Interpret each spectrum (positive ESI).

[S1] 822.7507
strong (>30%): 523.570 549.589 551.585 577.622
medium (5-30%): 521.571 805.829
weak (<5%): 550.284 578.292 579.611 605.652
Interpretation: Ion formula C51H100NO6+; adduct and structure open. This scan alone may not settle the call. It comes off at 27.9 min.

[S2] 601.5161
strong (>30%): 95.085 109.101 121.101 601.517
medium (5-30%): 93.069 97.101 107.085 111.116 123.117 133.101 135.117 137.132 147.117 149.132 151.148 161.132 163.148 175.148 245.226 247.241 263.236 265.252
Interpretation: Peaks explained: 121.101 C9H13+, 109.101 C8H13+, 95.085 C7H11+. Ion C39H69O4+, likely [M+H-H2O]+ of C39H70O5; structure open. It comes off at 27.9 min.

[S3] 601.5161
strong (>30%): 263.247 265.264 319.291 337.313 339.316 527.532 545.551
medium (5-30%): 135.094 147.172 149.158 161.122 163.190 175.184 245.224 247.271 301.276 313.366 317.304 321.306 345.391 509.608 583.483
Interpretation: Best ion formula, uncertain: C39H69O4+. This scan alone may not settle the call. It comes off at 27.9 min.

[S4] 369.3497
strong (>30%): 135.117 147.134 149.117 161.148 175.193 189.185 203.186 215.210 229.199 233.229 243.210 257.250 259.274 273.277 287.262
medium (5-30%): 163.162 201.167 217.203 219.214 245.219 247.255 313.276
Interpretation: Best ion formula, uncertain: C27H45+. This scan alone may not settle the call. Some main peaks are unassigned, so the spectrum may be mixed. It comes off at 28.0 min.

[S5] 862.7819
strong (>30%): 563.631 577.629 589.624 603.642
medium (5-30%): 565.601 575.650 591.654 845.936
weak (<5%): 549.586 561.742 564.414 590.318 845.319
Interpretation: Best ion formula, uncertain: C54H104NO6+. This scan alone may not settle the call. It comes off at 28.0 min.

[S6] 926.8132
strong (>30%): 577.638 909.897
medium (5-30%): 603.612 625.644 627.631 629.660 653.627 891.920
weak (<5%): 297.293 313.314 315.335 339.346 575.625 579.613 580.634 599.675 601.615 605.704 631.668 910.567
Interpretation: Ion formula C59H108NO6+; adduct and structure open. This scan alone may not settle the call. It comes off at 28.0 min.

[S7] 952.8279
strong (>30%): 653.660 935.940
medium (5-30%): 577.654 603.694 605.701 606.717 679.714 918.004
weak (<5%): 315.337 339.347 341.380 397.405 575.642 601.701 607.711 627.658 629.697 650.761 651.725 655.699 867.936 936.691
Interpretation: Best ion formula, uncertain: C61H110NO6+. It comes off at 28.0 min.

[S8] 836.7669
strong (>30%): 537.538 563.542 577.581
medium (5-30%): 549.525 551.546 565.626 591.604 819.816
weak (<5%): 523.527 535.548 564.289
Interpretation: Main product ions: 591.604 C40H79O2+, 565.626 C39H81O+. Best ion formula, uncertain: C52H102NO6+. It comes off at 28.0 min.

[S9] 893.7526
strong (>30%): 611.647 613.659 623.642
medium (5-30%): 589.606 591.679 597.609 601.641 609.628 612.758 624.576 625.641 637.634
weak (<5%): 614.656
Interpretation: Ion C56H102NaO6+, likely [M+Na]+ of C56H102O6; structure open. Likely class: Glycerolipids. This scan alone may not settle the call. It comes off at 28.1 min.

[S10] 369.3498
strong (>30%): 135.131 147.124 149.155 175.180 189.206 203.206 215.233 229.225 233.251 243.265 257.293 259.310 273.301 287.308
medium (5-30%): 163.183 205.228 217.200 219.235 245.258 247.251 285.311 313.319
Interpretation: Ion formula C27H45+; adduct and structure open. This scan alone may not settle the call. Some main peaks are unassigned, so the spectrum may be mixed. It comes off at 28.1 min.

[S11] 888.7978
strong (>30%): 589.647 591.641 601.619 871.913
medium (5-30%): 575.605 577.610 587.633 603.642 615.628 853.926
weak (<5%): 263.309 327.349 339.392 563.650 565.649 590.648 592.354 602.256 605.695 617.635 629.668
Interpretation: Best ion formula, uncertain: C56H106NO6+. This scan alone may not settle the call. It comes off at 28.1 min.

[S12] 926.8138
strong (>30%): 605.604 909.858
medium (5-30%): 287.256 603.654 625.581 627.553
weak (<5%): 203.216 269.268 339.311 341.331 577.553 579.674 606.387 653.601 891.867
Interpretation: Ion formula C59H108NO6+; adduct and structure open. This scan alone may not settle the call. It comes off at 28.1 min.

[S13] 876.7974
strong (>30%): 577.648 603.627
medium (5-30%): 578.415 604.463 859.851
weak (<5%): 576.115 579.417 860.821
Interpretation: Ion formula C55H106NO6+; adduct and structure open. This scan alone may not settle the call. It comes off at 28.1 min.

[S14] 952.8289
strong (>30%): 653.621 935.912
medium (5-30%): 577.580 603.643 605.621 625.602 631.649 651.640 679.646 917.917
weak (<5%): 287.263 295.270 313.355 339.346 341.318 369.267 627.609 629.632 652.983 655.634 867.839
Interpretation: Best ion formula, uncertain: C61H110NO6+. This scan alone may not settle the call. It comes off at 28.1 min.

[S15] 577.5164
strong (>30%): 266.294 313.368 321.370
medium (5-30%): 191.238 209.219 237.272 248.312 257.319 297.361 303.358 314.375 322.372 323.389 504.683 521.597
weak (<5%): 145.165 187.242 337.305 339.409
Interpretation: Ion formula C37H69O4+; adduct and structure open. This scan alone may not settle the call. It comes off at 28.2 min.

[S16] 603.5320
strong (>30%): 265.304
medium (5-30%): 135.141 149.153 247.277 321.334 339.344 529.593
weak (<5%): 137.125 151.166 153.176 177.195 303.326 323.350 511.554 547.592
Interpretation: Best ion formula, uncertain: C39H71O4+. This scan alone may not settle the call. It comes off at 28.2 min.

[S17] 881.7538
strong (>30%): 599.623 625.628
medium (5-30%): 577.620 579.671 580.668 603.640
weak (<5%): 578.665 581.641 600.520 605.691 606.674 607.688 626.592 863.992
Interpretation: Ion formula C55H102NaO6+; adduct and structure open. This scan alone may not settle the call. It comes off at 28.2 min.

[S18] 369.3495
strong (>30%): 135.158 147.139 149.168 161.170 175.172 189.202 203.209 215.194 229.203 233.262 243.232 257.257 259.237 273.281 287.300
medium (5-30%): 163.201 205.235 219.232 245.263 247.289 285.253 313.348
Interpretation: Ion formula C27H45+; adduct and structure open. This scan alone may not settle the call. Some main peaks are unassigned, so the spectrum may be mixed. It comes off at 28.2 min.

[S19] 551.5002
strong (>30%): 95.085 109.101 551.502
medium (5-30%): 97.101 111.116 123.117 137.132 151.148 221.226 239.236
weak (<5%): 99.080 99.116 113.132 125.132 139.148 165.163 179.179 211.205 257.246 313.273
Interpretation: Peaks explained: 109.101 C8H13+, 95.085 C7H11+. Ion formula C35H67O4+; adduct and structure open. Likely class: Glycerolipids. It comes off at 28.2 min.

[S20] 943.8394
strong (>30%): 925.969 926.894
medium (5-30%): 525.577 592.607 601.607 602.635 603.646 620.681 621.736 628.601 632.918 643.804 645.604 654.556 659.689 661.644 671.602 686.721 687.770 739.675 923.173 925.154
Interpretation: Best ion formula, uncertain: C59H111N2O6+. This ion alone may not settle the call. It comes off at 28.3 min.

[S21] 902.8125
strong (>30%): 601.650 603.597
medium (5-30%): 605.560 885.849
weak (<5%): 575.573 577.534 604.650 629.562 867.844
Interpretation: Best ion formula, uncertain: C57H108NO6+. This scan alone may not settle the call. It comes off at 28.3 min.

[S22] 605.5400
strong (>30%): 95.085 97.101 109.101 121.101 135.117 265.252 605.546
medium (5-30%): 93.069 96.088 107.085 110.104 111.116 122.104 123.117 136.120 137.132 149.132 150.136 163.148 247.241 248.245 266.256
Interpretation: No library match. Formula: undetermined. Low-mass fragments fit 135.117 C10H15+, 109.101 C8H13+, 95.085 C7H11+. It comes off at 28.3 min.

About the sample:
Acquired on: LTQ Velos ETD
Run type: pooled QC
Method: LC-MS/MS lipidomics, positive mode
Title: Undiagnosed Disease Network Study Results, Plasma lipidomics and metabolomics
